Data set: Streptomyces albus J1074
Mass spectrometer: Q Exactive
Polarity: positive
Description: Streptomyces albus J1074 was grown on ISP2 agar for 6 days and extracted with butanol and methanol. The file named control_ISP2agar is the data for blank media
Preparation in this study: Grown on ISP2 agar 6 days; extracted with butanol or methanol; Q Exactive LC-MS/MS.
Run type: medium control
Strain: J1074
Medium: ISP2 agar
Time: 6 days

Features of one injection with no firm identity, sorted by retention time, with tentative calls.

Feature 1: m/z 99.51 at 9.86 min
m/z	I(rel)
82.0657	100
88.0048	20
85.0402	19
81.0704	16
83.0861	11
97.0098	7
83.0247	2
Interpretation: No confident match or formula.

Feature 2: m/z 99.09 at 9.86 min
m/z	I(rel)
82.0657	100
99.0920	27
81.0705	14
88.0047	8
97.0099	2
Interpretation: Unknown.

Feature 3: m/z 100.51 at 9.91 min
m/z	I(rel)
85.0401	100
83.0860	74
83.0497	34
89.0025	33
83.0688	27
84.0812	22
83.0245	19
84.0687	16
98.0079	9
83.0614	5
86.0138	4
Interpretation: No confident match or formula.

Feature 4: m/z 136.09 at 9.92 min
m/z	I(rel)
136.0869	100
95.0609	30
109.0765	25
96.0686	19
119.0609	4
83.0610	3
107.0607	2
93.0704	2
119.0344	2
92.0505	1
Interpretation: By mass alone: 93.0704 C7H9+.

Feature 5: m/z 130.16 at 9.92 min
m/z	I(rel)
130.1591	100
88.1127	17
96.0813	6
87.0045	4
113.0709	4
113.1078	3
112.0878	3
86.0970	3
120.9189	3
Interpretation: By mass alone: 88.1127 C5H14N+, 86.0970 C5H12N+. Commonly read as 86.0970 (leucine or isoleucine immonium), though other structures fit.

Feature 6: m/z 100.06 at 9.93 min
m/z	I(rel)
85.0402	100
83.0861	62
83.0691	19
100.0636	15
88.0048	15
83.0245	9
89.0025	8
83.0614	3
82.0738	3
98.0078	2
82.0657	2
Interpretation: Not annotated.

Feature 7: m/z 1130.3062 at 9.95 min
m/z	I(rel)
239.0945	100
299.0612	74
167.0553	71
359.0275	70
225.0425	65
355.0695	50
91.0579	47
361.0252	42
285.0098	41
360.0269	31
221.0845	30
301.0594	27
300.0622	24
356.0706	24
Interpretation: Likely siloxane background ion. (p = 0.95)

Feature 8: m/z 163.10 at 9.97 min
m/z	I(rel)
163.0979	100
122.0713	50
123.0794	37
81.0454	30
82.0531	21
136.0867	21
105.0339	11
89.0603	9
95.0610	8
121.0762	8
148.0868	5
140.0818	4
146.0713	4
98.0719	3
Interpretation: By mass alone: 121.0762 C7H9N2+, 95.0610 C5H7N2+, 81.0454 C4H5N2+.

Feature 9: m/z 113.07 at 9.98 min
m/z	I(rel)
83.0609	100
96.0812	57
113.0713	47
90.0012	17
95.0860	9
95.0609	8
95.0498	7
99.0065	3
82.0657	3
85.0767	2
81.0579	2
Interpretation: By mass alone: 95.0609 C5H7N2+, 83.0609 C4H7N2+.

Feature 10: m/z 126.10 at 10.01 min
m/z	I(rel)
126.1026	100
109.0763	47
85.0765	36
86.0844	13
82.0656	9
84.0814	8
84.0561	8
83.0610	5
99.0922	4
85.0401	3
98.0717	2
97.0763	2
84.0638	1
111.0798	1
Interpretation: No annotation.

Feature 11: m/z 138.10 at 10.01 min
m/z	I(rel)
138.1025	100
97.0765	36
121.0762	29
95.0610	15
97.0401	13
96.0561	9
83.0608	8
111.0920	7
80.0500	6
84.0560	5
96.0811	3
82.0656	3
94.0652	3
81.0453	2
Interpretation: Unknown.

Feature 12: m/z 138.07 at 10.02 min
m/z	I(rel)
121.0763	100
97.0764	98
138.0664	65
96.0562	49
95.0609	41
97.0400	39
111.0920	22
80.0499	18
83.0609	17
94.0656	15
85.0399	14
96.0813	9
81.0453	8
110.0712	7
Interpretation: Not annotated.

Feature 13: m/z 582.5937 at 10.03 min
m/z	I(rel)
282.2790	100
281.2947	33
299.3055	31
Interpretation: No confident match or formula.

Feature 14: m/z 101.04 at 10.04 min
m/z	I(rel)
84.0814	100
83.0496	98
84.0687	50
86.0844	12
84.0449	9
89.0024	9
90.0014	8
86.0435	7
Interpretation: No annotation.

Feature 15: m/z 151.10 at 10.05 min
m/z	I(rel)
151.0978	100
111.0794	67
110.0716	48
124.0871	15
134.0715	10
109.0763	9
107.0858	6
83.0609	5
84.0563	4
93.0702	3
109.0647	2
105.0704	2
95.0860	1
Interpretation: By mass alone: 134.0715 C7H8N3+, 109.0763 C6H9N2+, 107.0858 C8H11+, 83.0609 C4H7N2+.

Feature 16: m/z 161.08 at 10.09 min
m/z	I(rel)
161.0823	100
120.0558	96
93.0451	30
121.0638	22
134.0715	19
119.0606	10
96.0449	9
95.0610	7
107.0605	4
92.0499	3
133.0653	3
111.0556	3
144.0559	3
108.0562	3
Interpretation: By mass alone: 96.0449 C5H6NO+, 95.0610 C5H7N2+, 93.0451 C5H5N2+.

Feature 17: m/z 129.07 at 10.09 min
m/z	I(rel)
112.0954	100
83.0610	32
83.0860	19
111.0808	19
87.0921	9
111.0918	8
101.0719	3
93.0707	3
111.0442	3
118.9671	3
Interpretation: Unassigned.

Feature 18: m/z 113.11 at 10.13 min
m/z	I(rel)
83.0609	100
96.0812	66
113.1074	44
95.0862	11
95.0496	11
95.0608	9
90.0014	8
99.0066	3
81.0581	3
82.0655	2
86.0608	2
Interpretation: Unassigned.

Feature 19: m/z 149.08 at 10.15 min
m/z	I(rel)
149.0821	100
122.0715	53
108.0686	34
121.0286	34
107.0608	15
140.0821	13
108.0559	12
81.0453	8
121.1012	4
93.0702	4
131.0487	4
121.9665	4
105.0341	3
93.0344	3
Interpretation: By mass alone: 81.0453 C4H5N2+.

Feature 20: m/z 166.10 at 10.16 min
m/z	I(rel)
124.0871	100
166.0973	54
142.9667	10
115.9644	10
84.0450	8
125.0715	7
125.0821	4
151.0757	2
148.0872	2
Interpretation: By mass alone: 125.0715 C6H9N2O+, 84.0450 C4H6NO+.

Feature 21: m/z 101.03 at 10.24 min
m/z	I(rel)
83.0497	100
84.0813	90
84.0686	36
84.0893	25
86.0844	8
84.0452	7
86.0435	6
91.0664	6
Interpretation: No confident match or formula.

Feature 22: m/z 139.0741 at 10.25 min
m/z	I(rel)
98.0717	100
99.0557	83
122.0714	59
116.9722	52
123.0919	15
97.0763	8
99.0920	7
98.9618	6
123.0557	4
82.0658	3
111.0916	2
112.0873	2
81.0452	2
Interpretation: By mass alone: 122.0714 C6H8N3+, 99.0557 C4H7N2O+, 97.0763 C5H9N2+.

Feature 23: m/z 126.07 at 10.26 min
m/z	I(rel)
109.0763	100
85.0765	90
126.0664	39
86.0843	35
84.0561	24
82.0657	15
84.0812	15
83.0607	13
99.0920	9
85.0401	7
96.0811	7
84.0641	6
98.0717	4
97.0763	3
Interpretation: Unknown.

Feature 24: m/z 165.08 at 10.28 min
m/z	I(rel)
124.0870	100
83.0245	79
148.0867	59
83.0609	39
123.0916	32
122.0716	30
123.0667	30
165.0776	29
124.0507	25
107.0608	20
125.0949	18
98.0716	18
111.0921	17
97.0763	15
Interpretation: No confident match or formula.

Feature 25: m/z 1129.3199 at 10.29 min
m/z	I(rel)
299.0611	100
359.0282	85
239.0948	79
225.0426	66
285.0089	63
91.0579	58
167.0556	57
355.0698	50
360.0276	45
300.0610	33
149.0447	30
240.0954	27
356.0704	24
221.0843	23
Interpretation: Likely siloxane background ion. (p = 0.95)

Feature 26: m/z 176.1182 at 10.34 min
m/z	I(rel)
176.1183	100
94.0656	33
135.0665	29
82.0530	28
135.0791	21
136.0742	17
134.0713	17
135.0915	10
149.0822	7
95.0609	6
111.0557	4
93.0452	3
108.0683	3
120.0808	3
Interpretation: By mass alone: 135.0915 C8H11N2+, 134.0713 C7H8N3+, 120.0808 C8H10N+, 95.0609 C5H7N2+, 94.0656 C6H8N+, 93.0452 C5H5N2+.

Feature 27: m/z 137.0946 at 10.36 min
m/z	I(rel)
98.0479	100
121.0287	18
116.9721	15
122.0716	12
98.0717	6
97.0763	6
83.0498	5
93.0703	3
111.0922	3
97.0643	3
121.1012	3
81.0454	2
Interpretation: By mass alone: 97.0763 C5H9N2+.

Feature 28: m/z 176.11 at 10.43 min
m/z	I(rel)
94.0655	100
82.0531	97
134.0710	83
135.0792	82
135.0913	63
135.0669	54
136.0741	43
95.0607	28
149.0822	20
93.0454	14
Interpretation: Unassigned.

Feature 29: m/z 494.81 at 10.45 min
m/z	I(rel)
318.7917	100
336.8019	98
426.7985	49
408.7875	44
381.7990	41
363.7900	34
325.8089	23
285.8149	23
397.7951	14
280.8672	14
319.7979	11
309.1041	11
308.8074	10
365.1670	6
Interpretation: Likely inorganic or metal-containing ion. (p = 0.80)
